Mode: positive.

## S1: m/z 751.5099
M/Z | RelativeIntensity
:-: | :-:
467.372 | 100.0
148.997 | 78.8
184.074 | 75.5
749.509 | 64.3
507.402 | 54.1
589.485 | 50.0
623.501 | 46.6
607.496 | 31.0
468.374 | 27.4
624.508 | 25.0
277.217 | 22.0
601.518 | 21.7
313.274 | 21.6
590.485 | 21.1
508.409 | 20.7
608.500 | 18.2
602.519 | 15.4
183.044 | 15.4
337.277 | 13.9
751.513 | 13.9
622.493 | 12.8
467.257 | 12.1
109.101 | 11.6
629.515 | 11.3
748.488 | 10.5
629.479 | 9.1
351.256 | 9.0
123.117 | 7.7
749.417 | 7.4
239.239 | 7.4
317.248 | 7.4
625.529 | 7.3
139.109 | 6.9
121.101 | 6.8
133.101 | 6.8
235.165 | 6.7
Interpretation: By mass alone: 133.101 C10H13+, 123.117 C9H15+, 121.101 C9H13+, 109.101 C8H13+. No confident formula. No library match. Observed at 9.2 min.

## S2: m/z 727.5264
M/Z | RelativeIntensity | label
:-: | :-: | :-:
601.520 | 100.0 | C39H69O4+
602.523 | 38.1 | 
599.506 | 33.1 | C39H67O4+
600.509 | 16.1 | 
148.997 | 12.0 | 
724.494 | 11.8 | 
339.291 | 11.2 | 
598.491 | 9.0 | 
603.528 | 9.0 | 
183.042 | 9.0 | C5H12O5P+
184.074 | 8.7 | 
265.252 | 8.1 | C18H33O+
263.238 | 7.3 | C18H31O+
121.101 | 6.6 | C9H13+
337.275 | 5.9 | C21H37O3+
109.101 | 5.4 | C8H13+
81.071 | 4.9 | C6H9+
576.510 | 4.9 | 
Interpretation: Tentatively CCCCCC=CCC=CCCCCCCCC(=O)OC(COC(=O)CCCCCCCC=CCCCCCCCC)COP(=O)(O)OCC or a related isomer (C41H75O8P, [M+H]+). Observed at 9.3 min.
Possible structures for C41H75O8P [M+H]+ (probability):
  CCCCCC=CCC=CCCCCCCCC(=O)OC(COC(=O)CCCCCCCC=CCCCCCCCC)COP(=O)(O)OCC: 0.60
  CCCCCC=CCC=CCCCCCCCCCC(=O)OC(COC(=O)CCCCCCCC=CCCCCCC)COP(=O)(O)OCC: 0.04
  other: 0.36

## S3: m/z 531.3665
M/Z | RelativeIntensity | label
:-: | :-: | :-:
531.367 | 100.0 | C30H52NaO6+ (precursor)
337.274 | 15.1 | C21H37O3+
195.098 | 14.6 | C9H16NaO3+
529.409 | 8.7 | 
338.277 | 3.9 | 
251.123 | 2.6 | 
Interpretation: Tentative composition C30H52NaO6+. Observed at 9.3 min.

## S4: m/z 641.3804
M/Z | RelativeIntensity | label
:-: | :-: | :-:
515.371 | 100.0 | 
641.379 | 51.9 | C32H59NaO9P+ (precursor)
148.997 | 34.0 | C2H7NaO4P+
516.375 | 32.4 | 
493.389 | 14.3 | C30H53O5+
517.378 | 6.9 | 
469.271 | 5.4 | 
494.391 | 5.0 | 
533.388 | 4.6 | 
109.101 | 4.3 | C8H13+
Interpretation: Tentative composition C32H59NaO9P+. Another ion of the same compound would help confirm this. Observed at 9.3 min.

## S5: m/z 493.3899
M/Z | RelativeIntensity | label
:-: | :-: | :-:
109.101 | 100.0 | C8H13+
493.386 | 94.9 | C30H53O5+ (precursor)
155.108 | 45.8 | C9H15O2+
173.117 | 29.6 | C9H17O3+
135.117 | 22.6 | C10H15+
95.086 | 20.5 | C7H11+
265.247 | 19.0 | 
163.148 | 17.9 | C12H19+
Interpretation: Tentative composition C30H53O5+. Observed at 9.3 min.

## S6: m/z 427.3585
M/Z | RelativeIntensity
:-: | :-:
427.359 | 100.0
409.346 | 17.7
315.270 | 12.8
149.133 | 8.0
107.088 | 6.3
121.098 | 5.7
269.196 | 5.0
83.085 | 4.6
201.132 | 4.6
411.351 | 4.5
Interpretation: Tentative composition C29H47O2+. Observed at 9.6 min.

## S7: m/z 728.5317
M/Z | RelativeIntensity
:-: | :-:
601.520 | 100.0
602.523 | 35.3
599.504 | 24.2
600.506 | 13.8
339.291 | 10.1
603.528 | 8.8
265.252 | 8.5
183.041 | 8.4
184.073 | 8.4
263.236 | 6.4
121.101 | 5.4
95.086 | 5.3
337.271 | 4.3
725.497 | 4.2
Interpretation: Tentatively CCCCCC=CCC=CCCCCCCCC(=O)OC(COC(=O)CCCCCCCC=CCCCCCCCC)COP(=O)(O)OCC or a related isomer (C41H75O8P, [M+H]+). What was isolated is the M+1 isotope of that ion. Observed at 9.6 min.

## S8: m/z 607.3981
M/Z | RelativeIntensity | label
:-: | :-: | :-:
481.389 | 100.0 | C29H53O5+
482.395 | 37.4 | 
95.086 | 22.9 | C7H11+
183.044 | 15.6 | C12H7O2+
341.307 | 14.9 | 
141.091 | 10.4 | C8H13O2+
483.393 | 8.6 | 
215.130 | 5.8 | 
159.104 | 5.4 | 
267.265 | 5.1 | 
Interpretation: Tentative composition C31H60O9P+. Observed at 9.9 min.
Possible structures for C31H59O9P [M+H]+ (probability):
  CCCCCCCCCCCCCCCCCC(=O)OCC(COP(=O)(O)OCC)OC(=O)CCCCCCC=O (in silico): 0.18
  other: 0.82

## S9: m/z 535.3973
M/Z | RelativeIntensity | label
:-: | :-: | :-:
535.396 | 100.0 | C30H56NaO6+ (precursor)
195.099 | 16.6 | C9H16NaO3+
341.302 | 7.1 | 
282.283 | 5.7 | 
299.300 | 3.8 | 
Interpretation: Tentative composition C30H56NaO6+. Observed at 10.1 min.

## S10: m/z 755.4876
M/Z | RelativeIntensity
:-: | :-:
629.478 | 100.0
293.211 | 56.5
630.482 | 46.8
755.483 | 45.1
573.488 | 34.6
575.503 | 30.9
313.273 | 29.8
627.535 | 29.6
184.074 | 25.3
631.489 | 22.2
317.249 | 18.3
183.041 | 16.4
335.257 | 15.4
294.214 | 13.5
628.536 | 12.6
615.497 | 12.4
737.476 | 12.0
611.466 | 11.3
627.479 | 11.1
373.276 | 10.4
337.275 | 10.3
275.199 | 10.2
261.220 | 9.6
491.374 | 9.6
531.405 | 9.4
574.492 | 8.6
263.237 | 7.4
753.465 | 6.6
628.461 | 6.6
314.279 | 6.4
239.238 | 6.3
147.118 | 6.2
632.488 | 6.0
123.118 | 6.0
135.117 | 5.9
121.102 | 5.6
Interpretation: Neutral losses: H2O to 737.476. By mass alone: 135.117 C10H15+, 123.118 C9H15+. No confident formula. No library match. Observed at 10.3 min.

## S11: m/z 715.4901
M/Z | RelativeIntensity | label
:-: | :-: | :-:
589.483 | 100.0 | C35H66NaO5+
575.504 | 54.0 | 
590.487 | 32.2 | 
277.216 | 26.8 | C18H29O2+
313.275 | 21.8 | C19H37O3+
184.073 | 16.9 | C9H12O4+•
573.488 | 15.5 | C35H66NaO4+
183.042 | 15.3 | 
587.500 | 13.7 | C36H68NaO4+
576.506 | 12.7 | 
411.348 | 8.5 | C25H47O4+
351.254 | 8.4 | C21H35O4+
588.502 | 7.7 | 
712.436 | 7.4 | 
121.102 | 6.8 | C9H13+
591.500 | 6.8 | 
95.086 | 6.7 | C7H11+
536.504 | 6.5 | 
606.558 | 6.0 | 
314.276 | 6.0 | 
239.240 | 5.9 | 
591.470 | 5.4 | 
574.489 | 4.8 | 
261.224 | 4.8 | 
333.242 | 4.7 | 
278.221 | 4.5 | 
264.271 | 4.5 | 
259.208 | 4.3 | 
151.115 | 4.3 | 
577.515 | 4.2 | C35H70NaO4+
148.998 | 4.2 | C2H7NaO4P+
263.238 | 4.2 | C18H31O+
125.098 | 4.1 | 
201.058 | 4.1 | 
Interpretation: Tentative composition C37H73NaO9P+. Another ion of the same compound would help confirm this. Observed at 10.3 min.

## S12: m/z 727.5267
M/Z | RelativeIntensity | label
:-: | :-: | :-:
601.520 | 100.0 | C39H69O4+
602.523 | 43.5 | 
599.502 | 21.7 | C39H67O4+
184.073 | 16.3 | C9H12O4+•
598.491 | 12.5 | 
603.525 | 9.3 | 
183.042 | 8.9 | C5H12O5P+
600.509 | 8.5 | 
339.291 | 6.4 | C21H39O3+
341.305 | 6.4 | C21H41O3+
724.497 | 6.0 | 
148.998 | 5.8 | 
261.221 | 5.8 | C18H29O+
589.521 | 5.6 | C38H69O4+
335.259 | 5.1 | C21H35O3+
109.101 | 4.8 | C8H13+
135.118 | 4.5 | C10H15+
95.085 | 4.4 | C7H11+
Interpretation: C41H76O8P+; most likely C41H75O8P as [M+H]+. No structure assigned. Observed at 10.3 min.
Possible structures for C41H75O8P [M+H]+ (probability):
  CCC=CCC=CCC=CCCCCCCCC(=O)OC(COC(=O)CCCCCCCCCCCCCCCCC)COP(=O)(O)OCC: 0.30
  CCCCCC=CCC=CCCCCCCCCCC(=O)OC(COC(=O)CCCCCCCC=CCCCCCC)COP(=O)(O)OCC: 0.05
  other: 0.65

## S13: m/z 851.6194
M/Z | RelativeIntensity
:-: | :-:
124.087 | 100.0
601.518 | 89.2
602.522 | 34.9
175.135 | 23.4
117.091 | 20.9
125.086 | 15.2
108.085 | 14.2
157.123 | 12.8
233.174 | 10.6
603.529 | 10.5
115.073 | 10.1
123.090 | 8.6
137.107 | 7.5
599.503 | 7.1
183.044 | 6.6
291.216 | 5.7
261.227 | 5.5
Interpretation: By mass alone: 137.107 C8H13N2+, 124.087 C6H10N3+, 117.091 C6H13O2+. No confident formula. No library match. Observed at 10.8 min.

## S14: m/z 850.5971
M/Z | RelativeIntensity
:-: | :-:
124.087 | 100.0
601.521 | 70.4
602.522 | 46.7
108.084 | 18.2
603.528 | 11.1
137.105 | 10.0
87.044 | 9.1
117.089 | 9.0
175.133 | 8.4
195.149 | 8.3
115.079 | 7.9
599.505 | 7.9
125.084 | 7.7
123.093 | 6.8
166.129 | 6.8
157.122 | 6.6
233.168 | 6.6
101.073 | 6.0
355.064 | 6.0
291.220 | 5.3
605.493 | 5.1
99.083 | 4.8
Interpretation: By mass alone: 124.087 C6H10N3+, 87.044 C4H7O2+. No confident formula. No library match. Observed at 11.0 min.

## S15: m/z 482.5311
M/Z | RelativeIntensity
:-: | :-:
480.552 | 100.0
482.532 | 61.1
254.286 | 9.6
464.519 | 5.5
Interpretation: Reads as inorganic or metal-containing ion. Observed at 11.1 min.

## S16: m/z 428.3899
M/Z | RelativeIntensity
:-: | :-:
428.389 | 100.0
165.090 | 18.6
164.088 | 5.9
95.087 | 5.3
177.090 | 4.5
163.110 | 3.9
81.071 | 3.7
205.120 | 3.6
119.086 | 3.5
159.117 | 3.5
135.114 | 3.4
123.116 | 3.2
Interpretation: By mass alone: 159.117 C12H15+, 119.086 C9H11+. No confident formula. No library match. Observed at 11.1 min.

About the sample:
Source given for the study: food metagenome
Instrument: maXis
Sample: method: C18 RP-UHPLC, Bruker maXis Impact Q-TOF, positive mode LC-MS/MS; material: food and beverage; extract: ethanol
Title: Global Foodomics dataset 3500
